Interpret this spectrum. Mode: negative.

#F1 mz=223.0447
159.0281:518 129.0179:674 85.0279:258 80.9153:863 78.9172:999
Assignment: Mass differences fit CH2O2 + H2O to 159.0281. Main product ions: 159.0281 C6H7O5-, 129.0179 C5H5O4-, 85.0279 C4H5O2-. Ion formula C7H11O8-; adduct and structure open. The spectrum may be mixed. Elutes at 276 s. CE 30.

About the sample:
Organism: Homo sapiens
MS platform: Thermo Q Exactive Plus Orbitrap
Run details: time: time point 17; material: jejunum lumen supernatant; method: HILIC, negative mode; factor: Time point 17
Study: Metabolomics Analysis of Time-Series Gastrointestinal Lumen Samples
